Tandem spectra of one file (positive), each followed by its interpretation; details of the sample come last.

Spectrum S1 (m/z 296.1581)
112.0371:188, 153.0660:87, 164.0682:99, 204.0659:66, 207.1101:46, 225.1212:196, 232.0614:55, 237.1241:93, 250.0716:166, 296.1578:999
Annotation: Tentative composition C12H23N3NaO4+. Confidence 0.52. RT 55 s.
Peak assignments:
- 112.0371: C3H7NNaO2+
- 153.0660: C7H9N2O2+
- 164.0682: C7H11NNaO2+
- 207.1101: C9H16N2NaO2+ (loss of C3H7NO2)
- 225.1212: C9H18N2NaO3+ (loss of C3H5NO)
- 237.1241: C12H17N2O3+ (loss of H6NNaO)
- 296.1578: C12H23N3NaO4+ (precursor)
Possible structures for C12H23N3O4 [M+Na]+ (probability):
- Ala-Leu-Ala, CC(C)CC(NC(=O)C(C)N)C(=O)NC(C)C(=O)O, p=0.19
- other, p=0.81

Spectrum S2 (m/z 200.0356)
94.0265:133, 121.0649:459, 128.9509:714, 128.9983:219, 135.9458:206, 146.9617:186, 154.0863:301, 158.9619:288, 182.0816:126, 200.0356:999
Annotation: Composition C6H11NNaO3S+; not identified further. This ion alone may not settle the call. Much of the strong signal is not assigned to this ion. RT 62 s.

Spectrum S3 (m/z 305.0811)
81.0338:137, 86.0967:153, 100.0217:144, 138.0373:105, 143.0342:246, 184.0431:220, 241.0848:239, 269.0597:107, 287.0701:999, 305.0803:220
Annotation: Precursor loses H2O to 287.0701, 2 H2O to 269.0597. Small ions: 86.0967 C5H12N+, 81.0338 C5H5O+. Often a marker: 86.0967 (leucine or isoleucine immonium); isomers are possible. Ranked ion formulas (unconfirmed): C11H17N2O6S+ (100% of fragment height). RT 41 s.

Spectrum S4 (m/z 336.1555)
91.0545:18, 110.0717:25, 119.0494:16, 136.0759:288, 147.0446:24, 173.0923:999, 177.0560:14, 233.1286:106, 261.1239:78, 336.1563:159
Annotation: Likely Tyr-Pro-Gly, NC(Cc1ccc(O)cc1)C(=O)N1CCCC1C(=O)NCC(=O)O or a close isomer (C16H21N3O5, [M+H]+). Class: Carboxylic acids and derivatives. Confidence 0.77. RT 66 s.
Peak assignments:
- 136.0759: C8H10NO+
- 173.0923: C7H13N2O3+
- 233.1286: C13H17N2O2+
- 261.1239: C14H17N2O3+ (loss of C2H5NO2)
- 336.1563: C16H22N3O5+ (precursor)
Possible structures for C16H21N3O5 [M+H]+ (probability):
- Tyr-Pro-Gly, NC(Cc1ccc(O)cc1)C(=O)N1CCCC1C(=O)NCC(=O)O, p=0.77
- other, p=0.23

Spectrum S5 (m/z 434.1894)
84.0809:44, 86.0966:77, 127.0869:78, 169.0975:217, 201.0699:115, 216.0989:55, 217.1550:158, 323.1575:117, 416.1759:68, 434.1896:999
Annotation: C17H32N5O4S2+; most likely C17H31N5O4S2 as [M+H]+. No structure assigned. This scan alone may not settle the call. Confidence 0.80. RT 46 s.
Peak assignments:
- 84.0809: C5H10N+
- 86.0966: C5H12N+
- 127.0869: C6H11N2O+
- 169.0975: C8H13N2O2+
- 216.0989: C8H14N3O4+
- 217.1550: C10H21N2O3+
- 323.1575: C12H27N4O2S2+
- 434.1896: C17H32N5O4S2+ (precursor)

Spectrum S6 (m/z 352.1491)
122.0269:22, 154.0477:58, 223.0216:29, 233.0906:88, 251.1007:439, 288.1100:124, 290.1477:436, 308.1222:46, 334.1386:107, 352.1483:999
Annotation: Tentative composition C14H23N3NaO6+. Confidence 0.78. RT 58 s.
Peak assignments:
- 154.0477: C5H9NNaO3+
- 223.0216: C8H8NaO6+
- 233.0906: C10H14N2NaO3+
- 251.1007: C10H16N2NaO4+
- 290.1477: C13H21N3NaO3+ (loss of CH2O3)
- 308.1222: C12H19N3NaO5+ (loss of C2H4O)
- 334.1386: C14H21N3NaO5+ (loss of H2O)
- 352.1483: C14H23N3NaO6+ (precursor)

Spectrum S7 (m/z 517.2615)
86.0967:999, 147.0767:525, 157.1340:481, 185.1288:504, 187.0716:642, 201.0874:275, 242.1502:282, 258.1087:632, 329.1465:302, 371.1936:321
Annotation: Tentative composition C21H37N6O9+. Confidence 0.56. RT 52 s.
Peak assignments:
- 86.0967: C5H12N+
- 147.0767: C5H11N2O3+
- 157.1340: C8H17N2O+
- 185.1288: C9H17N2O2+
- 187.0716: C7H11N2O4+
- 201.0874: C8H13N2O4+
- 242.1502: C11H20N3O3+
- 258.1087: C10H16N3O5+
- 329.1465: C13H21N4O6+
- 371.1936: C16H27N4O6+

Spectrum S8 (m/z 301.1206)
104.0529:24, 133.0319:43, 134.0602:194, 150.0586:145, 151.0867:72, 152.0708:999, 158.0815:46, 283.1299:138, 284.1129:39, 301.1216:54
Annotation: [M+H]+ of C13H20N2O4S; best candidate, uncertain: CSCCC(NCc1c(CO)cnc(C)c1O)C(=O)O. Confidence 0.70. RT 42 s.
Peak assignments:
- 133.0319: C5H9O2S+
- 134.0602: C8H8NO+
- 150.0586: C5H12NO2S+
- 151.0867: C8H11N2O+
- 152.0708: C8H10NO2+
- 158.0815: C7H12NO3+
- 301.1216: C13H21N2O4S+ (precursor)
Possible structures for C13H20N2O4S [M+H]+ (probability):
- CSCCC(NCc1c(CO)cnc(C)c1O)C(=O)O, p=0.70
- other, p=0.30

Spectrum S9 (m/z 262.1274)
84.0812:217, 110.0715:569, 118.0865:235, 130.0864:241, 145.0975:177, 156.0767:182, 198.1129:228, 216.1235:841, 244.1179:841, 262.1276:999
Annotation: Tentative composition C11H20NO6+. Class: Carboxylic acids and derivatives. Confidence 0.54. RT 34 s.
Peak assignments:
- 84.0812: C5H10N+
- 118.0865: C5H12NO2+
- 130.0864: C6H12NO2+
- 198.1129: C10H16NO3+ (loss of CH2O2 + H2O)
- 216.1235: C10H18NO4+ (loss of CH2O2)
- 244.1179: C11H18NO5+ (loss of H2O)
- 262.1276: C11H20NO6+ (precursor)

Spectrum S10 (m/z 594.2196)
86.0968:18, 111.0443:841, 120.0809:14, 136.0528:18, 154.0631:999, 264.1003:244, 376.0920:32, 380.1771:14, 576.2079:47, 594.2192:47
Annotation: Ranked ion formulas (unconfirmed): C28H36NO13+ (84% of fragment height). Under C28H36NO13+: fragments: 576.2079 C28H34NO12+, 111.0443 C6H7O2+. RT 58 s.

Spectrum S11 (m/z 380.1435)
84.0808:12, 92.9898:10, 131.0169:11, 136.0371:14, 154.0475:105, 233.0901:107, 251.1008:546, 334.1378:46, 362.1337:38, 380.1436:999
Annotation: C15H23N3NaO7+; most likely C15H23N3O7 as [M+Na]+. No structure assigned. This ion alone may not settle the call. Confidence 0.76. RT 65 s.
Peak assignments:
- 154.0475: C5H9NNaO3+
- 233.0901: C10H14N2NaO3+
- 251.1008: C10H16N2NaO4+
- 334.1378: C14H21N3NaO5+ (loss of CH2O2)
- 362.1337: C15H21N3NaO6+ (loss of H2O)
- 380.1436: C15H23N3NaO7+ (precursor)

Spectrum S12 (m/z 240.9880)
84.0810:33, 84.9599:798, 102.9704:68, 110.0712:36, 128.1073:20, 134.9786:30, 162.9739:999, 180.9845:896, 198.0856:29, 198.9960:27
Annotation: Reads as inorganic or metal-containing ion. Confidence 0.80. RT 32 s.

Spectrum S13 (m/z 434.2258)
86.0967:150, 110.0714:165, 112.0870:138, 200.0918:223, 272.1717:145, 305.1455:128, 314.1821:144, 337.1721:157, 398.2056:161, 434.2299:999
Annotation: Precursor loses 2 H2O to 398.2056, C6H10O5 to 272.1717. Small ions: 112.0870 C5H10N3+, 110.0714 C5H8N3+, 86.0967 C5H12N+. Often a marker: 110.0714 (histidine immonium), 86.0967 (leucine or isoleucine immonium); isomers are possible. Ranked ion formulas (unconfirmed): C17H32N5O8+ (100% of fragment height). RT 35 s.

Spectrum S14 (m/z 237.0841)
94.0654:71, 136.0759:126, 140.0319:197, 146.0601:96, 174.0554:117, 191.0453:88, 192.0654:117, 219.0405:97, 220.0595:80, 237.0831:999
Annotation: Small ions: 136.0759 C8H10NO+, 94.0654 C6H8N+. Often a marker: 136.0759 (tyrosine immonium); isomers are possible. RT 59 s.

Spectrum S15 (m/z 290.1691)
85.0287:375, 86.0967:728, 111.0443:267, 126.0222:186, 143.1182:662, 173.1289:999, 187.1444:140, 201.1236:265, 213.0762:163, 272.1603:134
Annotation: Small ions: 86.0967 C5H12N+, 85.0287 C4H5O2+. Often a marker: 86.0967 (leucine or isoleucine immonium); isomers are possible. RT 58 s.

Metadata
Organism: Mus musculus
Acquired on: Q Exactive
Run details: material: feces
Title: IHCair BSH mouse fecal QE
Accession: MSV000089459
